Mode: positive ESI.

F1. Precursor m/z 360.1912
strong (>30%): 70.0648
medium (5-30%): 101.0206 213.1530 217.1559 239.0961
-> Fragments with one fitting formula: 70.0648 C4H8N+. Candidate ion formulas, none certain: C19H26N3O4+ (score 0.30, explains 100%). It comes off at 15.2 min.

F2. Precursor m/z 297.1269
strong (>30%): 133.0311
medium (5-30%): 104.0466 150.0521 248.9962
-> Ion formula probably C14H21N2O3S+. Confidence 0.51. It comes off at 16.8 min.
Peaks: 133.0311 C5H9O2S+

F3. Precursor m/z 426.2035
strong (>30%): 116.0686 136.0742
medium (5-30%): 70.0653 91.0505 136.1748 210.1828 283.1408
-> [M+H]+ of C23H27N3O5; probably Phe-Tyr-Pro, NC(Cc1ccccc1)C(=O)NC(Cc1ccc(O)cc1)C(=O)N1CCCC1C(=O)O or a near isomer. Likely class: Carboxylic acids and derivatives. Confidence 0.73. It comes off at 16.9 min.
Possible structures for C23H27N3O5 [M+H]+ (probability): Phe-Tyr-Pro, NC(Cc1ccccc1)C(=O)NC(Cc1ccc(O)cc1)C(=O)N1CCCC1C(=O)O (0.73); something else (0.27)
Peaks: 136.0742 C8H10NO+; 116.0686 C5H10NO2+; 91.0505 C2H7N2O2+; 70.0653 C4H8N+

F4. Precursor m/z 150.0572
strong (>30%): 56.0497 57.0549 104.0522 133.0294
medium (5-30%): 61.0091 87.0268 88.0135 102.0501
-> Precursor loses NH3 to 133.0294, CH2O2 to 104.0522. Fragments with one fitting formula: 56.0497 C3H6N+. It comes off at 17.2 min.

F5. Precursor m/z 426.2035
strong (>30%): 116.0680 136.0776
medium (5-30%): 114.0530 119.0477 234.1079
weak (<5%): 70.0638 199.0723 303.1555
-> The ion is C23H28N3O5+. A better scan would help confirm this. It comes off at 17.0 min.

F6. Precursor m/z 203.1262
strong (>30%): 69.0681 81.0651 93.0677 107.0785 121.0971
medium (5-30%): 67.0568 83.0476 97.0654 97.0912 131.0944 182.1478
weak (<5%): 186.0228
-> The ion is C10H19O4+. A better scan would help confirm this. Much of the strong signal is not assigned to this ion. It comes off at 16.0 min.

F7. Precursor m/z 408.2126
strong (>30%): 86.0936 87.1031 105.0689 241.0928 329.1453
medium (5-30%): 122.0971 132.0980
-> C20H30N3O6+; most likely C20H29N3O6 as [M+H]+. No structure assigned. A better scan would help confirm this. Confidence 0.73. It comes off at 17.5 min.
Peaks: 329.1453 C18H21N2O4+ (loss of C2H9NO2); 122.0971 C8H12N+; 105.0689 C8H9+

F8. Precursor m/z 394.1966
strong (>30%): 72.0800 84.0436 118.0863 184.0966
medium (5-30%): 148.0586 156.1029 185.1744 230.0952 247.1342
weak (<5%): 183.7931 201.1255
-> Fragments with one fitting formula: 118.0863 C5H12NO2+, 72.0800 C4H10N+. Candidate ion formulas, none certain: C19H28N3O6+ (score 0.22, explains 89%). It comes off at 15.7 min.

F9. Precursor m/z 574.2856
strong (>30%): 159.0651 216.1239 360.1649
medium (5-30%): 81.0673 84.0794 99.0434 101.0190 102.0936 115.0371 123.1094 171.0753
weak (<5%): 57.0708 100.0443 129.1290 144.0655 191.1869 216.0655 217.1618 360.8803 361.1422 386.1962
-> Ion formula probably C27H44NO12+. Confidence 0.78. It comes off at 17.5 min.
Peaks: 360.1649 C16H26NO8+; 216.1239 C10H18NO4+; 159.0651 C7H11O4+; 115.0371 C5H7O3+; 99.0434 C5H7O2+; 84.0794 C5H10N+

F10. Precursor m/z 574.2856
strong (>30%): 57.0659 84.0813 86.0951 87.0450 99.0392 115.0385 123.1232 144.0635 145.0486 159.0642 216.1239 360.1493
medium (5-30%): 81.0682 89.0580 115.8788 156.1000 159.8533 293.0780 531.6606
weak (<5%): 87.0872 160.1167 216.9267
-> Ion formula probably C27H44NO12+. A better scan would help confirm this. Confidence 0.72. It comes off at 17.3 min.
Peaks: 360.1493 C12H26NO11+; 293.0780 C18H13O4+; 216.1239 C10H18NO4+; 159.0642 C7H11O4+; 156.1000 C8H14NO2+; 145.0486 C6H9O4+; 144.0635 C6H10NO3+; 115.0385 C5H7O3+; 89.0580 C4H9O2+; 87.0450 C4H7O2+; 86.0951 C5H12N+; 84.0813 C5H10N+; 81.0682 C6H9+

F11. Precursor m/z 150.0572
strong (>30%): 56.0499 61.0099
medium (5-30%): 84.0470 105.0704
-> Tentatively Methionine, CSCCC(N)C(=O)O (C5H11NO2S, [M+H]+). Confidence 0.67. It comes off at 17.0 min.
Possible structures for C5H11NO2S [M+H]+ (probability): Methionine, CSCCC(N)C(=O)O (0.67); something else (0.33)
Peaks: 61.0099 C2H5S+ (loss of C3H7NO2); 56.0499 C3H6N+ (loss of C2H6O2S)

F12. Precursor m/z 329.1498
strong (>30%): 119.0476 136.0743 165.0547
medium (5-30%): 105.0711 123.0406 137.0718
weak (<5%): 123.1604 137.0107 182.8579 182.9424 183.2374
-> C18H21N2O4+; most likely C18H20N2O4 as [M+H]+. No structure assigned. Confidence 0.88. It comes off at 16.3 min.
Peaks: 165.0547 C9H9O3+; 137.0718 C7H9N2O+; 136.0743 C8H10NO+; 123.0406 C2H7N2O4+; 119.0476 C8H7O+; 105.0711 C8H9+

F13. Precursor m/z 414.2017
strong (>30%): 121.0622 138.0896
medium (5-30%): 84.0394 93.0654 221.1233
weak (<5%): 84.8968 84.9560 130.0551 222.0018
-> C22H28N3O5+; most likely C22H27N3O5 as [M+H]+. No structure assigned. Confidence 0.84. It comes off at 16.8 min.
Peaks: 138.0896 C8H12NO+; 121.0622 C3H9N2O3+; 93.0654 C2H9N2O2+

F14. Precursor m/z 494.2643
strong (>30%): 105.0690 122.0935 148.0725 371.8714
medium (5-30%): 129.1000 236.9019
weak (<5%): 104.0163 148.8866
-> Ion formula probably C28H36N3O5+. Confidence 0.68. It comes off at 15.4 min.
Peaks: 148.0725 C4H10N3O3+; 122.0935 C3H12N3O2+; 105.0690 C8H9+

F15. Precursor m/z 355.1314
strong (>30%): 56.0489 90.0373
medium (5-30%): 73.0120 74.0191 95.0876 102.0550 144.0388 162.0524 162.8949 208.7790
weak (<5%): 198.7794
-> Fragments with one fitting formula: 102.0550 C4H8NO2+, 56.0489 C3H6N+. Candidate ion formulas, none certain: C16H23N2O5S+ (score 0.08, explains 71%). It comes off at 15.6 min.

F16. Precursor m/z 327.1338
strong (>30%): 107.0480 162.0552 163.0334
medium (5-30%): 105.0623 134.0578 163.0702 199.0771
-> Ion formula probably C18H19N2O4+. Confidence 0.51. It comes off at 16.1 min.
Peaks: 199.0771 C13H11O2+; 163.0702 C5H11N2O4+; 162.0552 C9H8NO2+; 107.0480 C7H7O+

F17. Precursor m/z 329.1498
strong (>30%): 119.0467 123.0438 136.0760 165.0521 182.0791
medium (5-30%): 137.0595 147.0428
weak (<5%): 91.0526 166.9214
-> C18H21N2O4+; most likely C18H20N2O4 as [M+H]+. No structure assigned. Likely class: Carboxylic acids and derivatives. Confidence 0.88. It comes off at 16.1 min.
Peaks: 182.0791 C9H12NO3+; 147.0428 C9H7O2+; 137.0595 C8H9O2+; 136.0760 C8H10NO+; 123.0438 C7H7O2+; 119.0467 C3H7N2O3+

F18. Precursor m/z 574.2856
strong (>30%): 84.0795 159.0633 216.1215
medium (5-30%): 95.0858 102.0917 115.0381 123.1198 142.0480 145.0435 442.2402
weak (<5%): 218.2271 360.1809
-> Ion formula probably C27H44NO12+. A better scan would help confirm this. Confidence 0.72. It comes off at 17.3 min.
Peaks: 442.2402 C22H36NO8+; 216.1215 C10H18NO4+; 159.0633 C7H11O4+; 142.0480 C6H8NO3+; 115.0381 C5H7O3+; 102.0917 C5H12NO+; 95.0858 C7H11+; 84.0795 C5H10N+

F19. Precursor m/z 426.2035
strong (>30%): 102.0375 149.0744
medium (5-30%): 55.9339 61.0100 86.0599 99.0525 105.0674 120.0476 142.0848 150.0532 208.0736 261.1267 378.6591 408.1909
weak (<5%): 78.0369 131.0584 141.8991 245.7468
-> Precursor loses H2O to 408.1909. Fragments with one fitting formula: 86.0599 C4H8NO+. It comes off at 16.3 min.

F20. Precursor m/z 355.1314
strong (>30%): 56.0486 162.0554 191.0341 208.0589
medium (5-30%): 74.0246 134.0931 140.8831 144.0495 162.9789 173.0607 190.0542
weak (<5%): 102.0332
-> Fragments with one fitting formula: 74.0246 C2H4NO2+, 56.0486 C3H6N+. It comes off at 15.4 min.

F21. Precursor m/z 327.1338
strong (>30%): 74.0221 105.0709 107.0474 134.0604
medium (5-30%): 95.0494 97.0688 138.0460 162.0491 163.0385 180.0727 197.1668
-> Ion formula probably C18H19N2O4+. Confidence 0.66. It comes off at 16.3 min.
Possible structures for C18H18N2O4 [M+H]+ (probability): O=C1NC(Cc2ccc(O)cc2)C(=O)NC1Cc1ccc(O)cc1 (0.16); something else (0.84)
Peaks: 163.0385 C9H7O3+; 134.0604 C8H8NO+; 107.0474 C7H7O+; 105.0709 C8H9+; 95.0494 C6H7O+; 74.0221 C2H4NO2+

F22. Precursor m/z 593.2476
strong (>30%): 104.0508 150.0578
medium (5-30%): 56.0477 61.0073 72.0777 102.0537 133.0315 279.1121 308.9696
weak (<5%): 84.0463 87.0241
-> Fragments with one fitting formula: 102.0537 C4H8NO2+, 56.0477 C3H6N+. It comes off at 17.2 min.

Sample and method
Organism: Streptomyces sp.
Instrument: 6530A Q-TOF LC/MS
This injection: latitude and longitude as deposited: 18.06 N, 89.48 W; strain: KL118A
Project: Mexican Actinobacterial Isolates
